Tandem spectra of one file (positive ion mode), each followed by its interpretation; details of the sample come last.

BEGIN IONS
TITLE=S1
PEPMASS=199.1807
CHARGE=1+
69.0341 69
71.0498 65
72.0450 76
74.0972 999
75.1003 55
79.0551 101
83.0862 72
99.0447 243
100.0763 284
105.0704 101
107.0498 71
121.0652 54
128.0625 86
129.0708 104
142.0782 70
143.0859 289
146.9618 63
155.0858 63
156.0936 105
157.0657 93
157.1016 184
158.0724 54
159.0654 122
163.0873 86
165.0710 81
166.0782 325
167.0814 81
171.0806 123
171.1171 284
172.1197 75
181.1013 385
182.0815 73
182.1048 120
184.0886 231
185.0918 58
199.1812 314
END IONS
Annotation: Ion formula C11H23N2O+; adduct and structure open. This scan alone may not settle the call. It comes off at 9.5 min.

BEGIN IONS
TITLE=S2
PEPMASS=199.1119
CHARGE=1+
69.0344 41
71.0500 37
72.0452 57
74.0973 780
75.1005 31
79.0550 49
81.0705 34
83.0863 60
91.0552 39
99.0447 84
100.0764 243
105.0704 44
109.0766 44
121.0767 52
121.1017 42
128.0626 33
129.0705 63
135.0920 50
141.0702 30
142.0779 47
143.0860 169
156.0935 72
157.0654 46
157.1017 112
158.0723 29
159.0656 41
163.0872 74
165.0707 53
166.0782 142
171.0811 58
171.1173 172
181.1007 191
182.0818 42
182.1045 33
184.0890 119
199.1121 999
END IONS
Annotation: Ion formula C14H15O+; adduct and structure open. Another ion of the same compound would help confirm this. It comes off at 9.5 min.

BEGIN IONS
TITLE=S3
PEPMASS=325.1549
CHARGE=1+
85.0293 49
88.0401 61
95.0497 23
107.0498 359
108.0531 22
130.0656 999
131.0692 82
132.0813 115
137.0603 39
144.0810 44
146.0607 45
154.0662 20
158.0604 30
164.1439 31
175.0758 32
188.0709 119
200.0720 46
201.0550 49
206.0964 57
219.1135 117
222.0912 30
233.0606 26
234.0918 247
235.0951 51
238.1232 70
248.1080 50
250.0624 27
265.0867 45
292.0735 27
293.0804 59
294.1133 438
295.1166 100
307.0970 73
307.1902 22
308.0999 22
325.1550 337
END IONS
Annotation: Ion C19H21N2O3+, likely [M+H]+ of C19H20N2O3; structure open. (p = 0.82). It comes off at 9.5 min.
Fragment ions: 325.1550 C19H21N2O3+ precursor; 294.1133 C18H16NO3+ loss of CH5N; 265.0867 C17H13O3+ loss of C2H8N2; 248.1080 C17H14NO+ loss of C2H7NO2; 238.1232 C16H16NO+ loss of C3H5NO2; 234.0918 C16H12NO+ loss of C3H9NO2; 219.1135 C12H15N2O2+ loss of C7H6O; 206.0964 C15H12N+ loss of C4H9NO3; 201.0550 C12H9O3+ loss of C7H12N2; 200.0720 C12H10NO2+ loss of C7H11NO; 188.0709 C11H10NO2+ loss of C8H11NO; 146.0607 C9H8NO+ loss of C10H13NO2; 144.0810 C10H10N+ loss of C9H11NO3; 132.0813 C9H10N+ loss of C10H11NO3; 130.0656 C9H8N+ loss of C10H13NO3; 107.0498 C7H7O+; 88.0401 C3H6NO2+; 85.0293 C4H5O2+

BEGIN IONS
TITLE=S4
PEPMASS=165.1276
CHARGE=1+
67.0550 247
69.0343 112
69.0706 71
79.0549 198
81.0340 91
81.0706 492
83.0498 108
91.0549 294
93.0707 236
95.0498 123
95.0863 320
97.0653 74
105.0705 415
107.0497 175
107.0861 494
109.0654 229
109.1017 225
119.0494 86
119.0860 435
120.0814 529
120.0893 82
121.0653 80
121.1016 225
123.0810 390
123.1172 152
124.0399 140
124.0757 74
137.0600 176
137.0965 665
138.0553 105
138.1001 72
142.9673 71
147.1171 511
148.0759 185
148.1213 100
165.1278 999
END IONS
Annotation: Precursor loses H2O to 147.1171, C2H4 to 137.0965, C3H6 to 123.0810, C2H6O to 119.0860. By mass alone: 147.1171 C11H15+, 137.0965 C9H13O+, 123.1172 C9H15+, 123.0810 C8H11O+, 121.1016 C9H13+, 121.0653 C8H9O+, 120.0814 C8H10N+, 119.0860 C9H11+, 109.1017 C8H13+, 109.0654 C7H9O+, 107.0861 C8H11+, 107.0497 C7H7O+, 105.0705 C8H9+, 97.0653 C6H9O+, 95.0863 C7H11+, 95.0498 C6H7O+, 93.0707 C7H9+, 91.0549 C7H7+, 83.0498 C5H7O+, 81.0706 C6H9+, 81.0340 C5H5O+, 79.0549 C6H7+, 69.0706 C5H9+. It comes off at 9.5 min.

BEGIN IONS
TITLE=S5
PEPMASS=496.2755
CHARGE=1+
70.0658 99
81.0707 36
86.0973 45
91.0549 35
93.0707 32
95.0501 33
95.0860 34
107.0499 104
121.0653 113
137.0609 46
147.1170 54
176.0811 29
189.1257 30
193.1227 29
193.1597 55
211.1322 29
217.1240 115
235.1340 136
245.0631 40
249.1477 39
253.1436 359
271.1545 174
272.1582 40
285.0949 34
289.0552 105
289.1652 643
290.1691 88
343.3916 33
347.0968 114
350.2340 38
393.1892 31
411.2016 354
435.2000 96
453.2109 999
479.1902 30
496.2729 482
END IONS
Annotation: Ion C22H42NO11+, likely [M+NH4]+ of C22H38O11; structure open. (p = 0.72). It comes off at 9.5 min.
Fragment ions: 496.2729 C22H42NO11+ precursor; 289.1652 C14H25O6+; 271.1545 C14H23O5+; 253.1436 C14H21O4+; 235.1340 C14H19O3+; 217.1240 C14H17O2+; 193.1597 C13H21O+; 147.1170 C11H15+; 137.0609 C8H9O2+; 121.0653 C8H9O+; 107.0499 C7H7O+

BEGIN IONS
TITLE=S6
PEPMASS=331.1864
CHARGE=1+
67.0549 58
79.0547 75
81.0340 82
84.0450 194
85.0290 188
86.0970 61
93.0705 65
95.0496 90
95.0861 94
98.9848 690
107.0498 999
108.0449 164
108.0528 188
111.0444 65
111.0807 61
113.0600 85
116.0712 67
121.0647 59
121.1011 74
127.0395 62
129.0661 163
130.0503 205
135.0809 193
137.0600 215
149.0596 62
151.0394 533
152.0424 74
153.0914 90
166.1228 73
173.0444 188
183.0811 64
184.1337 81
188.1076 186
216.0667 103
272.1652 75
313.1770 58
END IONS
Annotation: Ion C15H27N2O6+, likely [M+H]+ of C15H26N2O6; structure open. Class: Carboxylic acids and derivatives. This scan alone may not settle the call. (p = 0.86). It comes off at 9.6 min.
Candidates for C15H26N2O6 [M+H]+, with the chance of each: NC(=O)CCC(NC(=O)CCCCCCCCC(=O)O)C(=O)O (in silico), p=10%; other, p=90%
Fragment ions: 313.1770 C15H25N2O5+ loss of H2O; 188.1076 C12H14NO+ loss of C3H13NO5; 184.1337 C10H18NO2+ loss of C5H9NO4; 183.0811 C13H11O+ loss of C2H16N2O5; 173.0444 C7H9O5+ loss of C8H18N2O; 166.1228 C10H16NO+ loss of C5H11NO5; 153.0914 C9H13O2+ loss of C6H14N2O4; 151.0394 C8H7O3+ loss of C7H20N2O3; 149.0596 C9H9O2+ loss of C6H18N2O4; 137.0600 C8H9O2+ loss of C7H18N2O4; 135.0809 C9H11O+ loss of C6H16N2O5; 130.0503 C5H8NO3+; 129.0661 C5H9N2O2+; 127.0395 C6H7O3+; 121.1011 C9H13+; 121.0647 C8H9O+; 116.0712 C5H10NO2+; 113.0600 C6H9O2+; 111.0807 C7H11O+; 111.0444 C6H7O2+; 108.0449 C6H6NO+; 107.0498 C7H7O+; 95.0861 C7H11+; 95.0496 C6H7O+; 93.0705 C7H9+; 86.0970 C5H12N+; 85.0290 C4H5O2+; 84.0450 C4H6NO+; 81.0340 C5H5O+; 79.0547 C6H7+; 67.0549 C5H7+

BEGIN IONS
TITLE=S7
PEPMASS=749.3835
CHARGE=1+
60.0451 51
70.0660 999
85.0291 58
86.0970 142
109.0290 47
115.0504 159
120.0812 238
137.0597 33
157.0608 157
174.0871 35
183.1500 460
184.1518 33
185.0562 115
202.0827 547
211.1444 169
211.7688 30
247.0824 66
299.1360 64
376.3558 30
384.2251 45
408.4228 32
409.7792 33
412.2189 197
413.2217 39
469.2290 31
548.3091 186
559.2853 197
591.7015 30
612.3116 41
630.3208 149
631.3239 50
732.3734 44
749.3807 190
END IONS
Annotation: By mass alone: 120.0812 C8H10N+, 115.0504 C4H7N2O2+, 86.0970 C5H12N+, 85.0291 C4H5O2+. It comes off at 9.6 min.

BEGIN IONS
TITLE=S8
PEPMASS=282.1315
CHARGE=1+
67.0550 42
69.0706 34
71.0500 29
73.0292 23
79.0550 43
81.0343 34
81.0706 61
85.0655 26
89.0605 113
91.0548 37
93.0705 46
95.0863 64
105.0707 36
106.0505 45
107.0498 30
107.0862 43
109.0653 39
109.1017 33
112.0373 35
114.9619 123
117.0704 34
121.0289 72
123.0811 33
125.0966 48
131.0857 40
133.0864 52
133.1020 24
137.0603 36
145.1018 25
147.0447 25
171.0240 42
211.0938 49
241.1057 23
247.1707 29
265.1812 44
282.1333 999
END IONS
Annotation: Ion C12H21NNaO5+, likely [M+Na]+ of C12H21NO5; structure open. Class: Carboxylic acids and derivatives. Another ion of the same compound would help confirm this. (p = 0.93). It comes off at 9.6 min.
Fragment ions: 282.1333 C12H21NNaO5+ precursor; 241.1057 C10H18NaO5+ loss of C2H3N; 147.0447 C9H7O2+ loss of C3H14NNaO3; 145.1018 C11H13+ loss of CH8NNaO5; 137.0603 C8H9O2+ loss of C4H12NNaO3; 133.1020 C10H13+ loss of C2H8NNaO5; 133.0864 C6H13O3+ loss of C6H8NNaO2; 131.0857 C10H11+ loss of C2H10NNaO5; 125.0966 C8H13O+ loss of C4H8NNaO4; 123.0811 C8H11O+ loss of C4H10NNaO4; 121.0289 C7H5O2+ loss of C5H16NNaO3; 117.0704 C9H9+ loss of C3H12NNaO5; 112.0373 C3H7NNaO2+ loss of C9H14O3; 109.1017 C8H13+ loss of C4H8NNaO5; 109.0653 C7H9O+ loss of C5H12NNaO4; 107.0862 C8H11+ loss of C4H10NNaO5; 107.0498 C7H7O+ loss of C5H14NNaO4; 106.0505 C3H8NO3+ loss of C9H13NaO2; 105.0707 C8H9+ loss of C4H12NNaO5; 95.0863 C7H11+ loss of C5H10NNaO5; 93.0705 C7H9+ loss of C5H12NNaO5; 91.0548 C7H7+ loss of C5H14NNaO5; 89.0605 C4H9O2+ loss of C8H12NNaO3; 85.0655 C5H9O+ loss of C7H12NNaO4; 81.0706 C6H9+; 81.0343 C5H5O+; 79.0550 C6H7+; 73.0292 C3H5O2+; 71.0500 C4H7O+; 69.0706 C5H9+; 67.0550 C5H7+

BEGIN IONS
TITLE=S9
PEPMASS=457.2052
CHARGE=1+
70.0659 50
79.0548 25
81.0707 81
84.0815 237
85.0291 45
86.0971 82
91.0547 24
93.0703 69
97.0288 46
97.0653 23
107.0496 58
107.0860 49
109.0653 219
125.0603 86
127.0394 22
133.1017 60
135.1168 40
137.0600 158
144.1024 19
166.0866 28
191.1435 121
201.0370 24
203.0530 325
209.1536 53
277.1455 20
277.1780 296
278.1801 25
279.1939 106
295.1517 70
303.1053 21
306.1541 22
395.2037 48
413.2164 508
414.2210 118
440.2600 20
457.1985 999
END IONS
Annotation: Precursor loses CO2 to 413.2164. By mass alone: 133.1017 C10H13+, 125.0603 C7H9O2+, 109.0653 C7H9O+, 107.0860 C8H11+, 107.0496 C7H7O+, 97.0288 C5H5O2+, 93.0703 C7H9+, 86.0971 C5H12N+, 85.0291 C4H5O2+, 84.0815 C5H10N+, 81.0707 C6H9+, 70.0659 C4H8N+. It comes off at 9.6 min.

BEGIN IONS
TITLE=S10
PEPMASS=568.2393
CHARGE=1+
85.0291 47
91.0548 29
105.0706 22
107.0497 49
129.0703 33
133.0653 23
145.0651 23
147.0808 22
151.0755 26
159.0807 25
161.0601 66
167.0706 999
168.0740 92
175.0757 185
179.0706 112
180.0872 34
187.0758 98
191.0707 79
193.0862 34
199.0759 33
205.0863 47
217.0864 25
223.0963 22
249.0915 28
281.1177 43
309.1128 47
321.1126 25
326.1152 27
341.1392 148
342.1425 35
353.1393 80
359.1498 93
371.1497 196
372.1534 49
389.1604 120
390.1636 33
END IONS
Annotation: Tentatively Scorzonoside, COc1cc(C2Oc3c(OC)cc(C=CCO)cc3C2CO)cc(OC)c1OC1OC(CO)C(O)C(O)C1O or a related isomer (C27H34O12, [M+NH4]+). Class: 2-arylbenzofuran flavonoids. (p = 0.52). It comes off at 9.6 min.
Candidates for C27H34O12 [M+NH4]+, with the chance of each: Scorzonoside, COc1cc(C2Oc3c(OC)cc(C=CCO)cc3C2CO)cc(OC)c1OC1OC(CO)C(O)C(O)C1O, p=13%; COc1cc(C2Oc3c(OC)cc(C=CCO)cc3C2COC2OC(CO)C(O)C(O)C2O)cc(OC)c1O, p=4%; other, p=83%
Fragment ions: 389.1604 C21H25O7+ loss of C6H13NO5; 371.1497 C21H23O6+ loss of C6H15NO6; 359.1498 C20H23O6+; 341.1392 C20H21O5+; 309.1128 C19H17O4+; 281.1177 C18H17O3+; 205.0863 C12H13O3+; 191.0707 C11H11O3+; 187.0758 C12H11O2+; 179.0706 C10H11O3+; 175.0757 C11H11O2+; 167.0706 C9H11O3+; 161.0601 C10H9O2+; 107.0497 C7H7O+; 85.0291 C4H5O2+

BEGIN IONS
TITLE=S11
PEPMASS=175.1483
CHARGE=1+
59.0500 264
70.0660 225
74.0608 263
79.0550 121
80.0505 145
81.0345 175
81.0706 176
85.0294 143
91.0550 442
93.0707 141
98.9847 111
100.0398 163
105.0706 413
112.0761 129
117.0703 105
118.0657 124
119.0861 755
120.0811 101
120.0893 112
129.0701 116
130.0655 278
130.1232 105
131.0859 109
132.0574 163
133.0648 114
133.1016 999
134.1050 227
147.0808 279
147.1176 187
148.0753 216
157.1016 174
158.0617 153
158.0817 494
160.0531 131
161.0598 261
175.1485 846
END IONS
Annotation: Precursor loses C2H4 to 147.1176, C3H6 to 133.1016, C4H8 to 119.0861. By mass alone: 147.1176 C11H15+, 133.1016 C10H13+, 131.0859 C10H11+, 119.0861 C9H11+, 117.0703 C9H9+, 105.0706 C8H9+, 93.0707 C7H9+, 91.0550 C7H7+, 81.0706 C6H9+, 79.0550 C6H7+. It comes off at 9.6 min.

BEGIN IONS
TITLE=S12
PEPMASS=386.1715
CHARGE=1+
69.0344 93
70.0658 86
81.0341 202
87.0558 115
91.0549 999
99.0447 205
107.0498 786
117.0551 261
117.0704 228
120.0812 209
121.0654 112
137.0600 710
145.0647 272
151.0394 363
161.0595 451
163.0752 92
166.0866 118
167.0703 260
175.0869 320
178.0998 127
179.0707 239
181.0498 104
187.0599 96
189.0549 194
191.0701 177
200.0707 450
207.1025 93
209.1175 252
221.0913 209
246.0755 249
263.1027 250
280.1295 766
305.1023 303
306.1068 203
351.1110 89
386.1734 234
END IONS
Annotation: By mass alone: 121.0654 C8H9O+, 120.0812 C8H10N+, 117.0704 C9H9+, 117.0551 C5H9O3+, 107.0498 C7H7O+, 99.0447 C5H7O2+, 91.0549 C7H7+, 87.0558 C3H7N2O+, 81.0341 C5H5O+, 70.0658 C4H8N+. It comes off at 9.6 min.

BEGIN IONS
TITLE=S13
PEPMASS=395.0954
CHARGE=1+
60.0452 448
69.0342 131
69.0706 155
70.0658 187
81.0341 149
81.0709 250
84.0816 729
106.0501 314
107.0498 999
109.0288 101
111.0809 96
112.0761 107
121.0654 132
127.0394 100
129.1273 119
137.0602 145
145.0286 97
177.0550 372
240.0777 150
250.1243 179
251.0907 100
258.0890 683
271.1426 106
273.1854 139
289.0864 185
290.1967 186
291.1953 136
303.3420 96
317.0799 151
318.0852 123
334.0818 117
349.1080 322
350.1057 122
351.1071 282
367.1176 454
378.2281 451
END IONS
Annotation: Precursor loses CO2 to 351.1071. By mass alone: 127.0394 C6H7O3+, 121.0654 C8H9O+, 112.0761 C6H10NO+, 111.0809 C7H11O+, 109.0288 C6H5O2+, 107.0498 C7H7O+, 106.0501 C3H8NO3+, 84.0816 C5H10N+, 81.0341 C5H5O+, 70.0658 C4H8N+, 69.0706 C5H9+, 69.0342 C4H5O+. It comes off at 9.6 min.

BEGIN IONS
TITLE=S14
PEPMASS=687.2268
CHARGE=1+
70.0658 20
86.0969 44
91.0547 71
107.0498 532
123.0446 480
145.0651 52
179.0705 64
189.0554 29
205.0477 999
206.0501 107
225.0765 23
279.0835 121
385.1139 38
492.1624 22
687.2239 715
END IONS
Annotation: By mass alone: 145.0651 C10H9O+, 123.0446 C7H7O2+, 107.0498 C7H7O+, 91.0547 C7H7+. It comes off at 9.6 min.

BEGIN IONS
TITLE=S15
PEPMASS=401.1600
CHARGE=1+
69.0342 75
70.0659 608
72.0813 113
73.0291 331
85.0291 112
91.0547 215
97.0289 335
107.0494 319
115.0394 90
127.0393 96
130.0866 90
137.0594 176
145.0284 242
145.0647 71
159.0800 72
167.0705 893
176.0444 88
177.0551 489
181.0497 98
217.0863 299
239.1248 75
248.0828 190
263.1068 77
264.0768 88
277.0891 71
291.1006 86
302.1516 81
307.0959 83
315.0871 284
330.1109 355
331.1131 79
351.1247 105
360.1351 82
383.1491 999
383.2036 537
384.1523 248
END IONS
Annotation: By mass alone: 130.0866 C6H12NO2+, 127.0393 C6H7O3+, 115.0394 C5H7O3+, 107.0494 C7H7O+, 97.0289 C5H5O2+, 91.0547 C7H7+, 85.0291 C4H5O2+, 73.0291 C3H5O2+, 72.0813 C4H10N+, 70.0659 C4H8N+, 69.0342 C4H5O+. It comes off at 9.6 min.

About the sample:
Sample origin: Cyrtopodium glutiniferum
MS platform: Q Exactive Plus
Preparation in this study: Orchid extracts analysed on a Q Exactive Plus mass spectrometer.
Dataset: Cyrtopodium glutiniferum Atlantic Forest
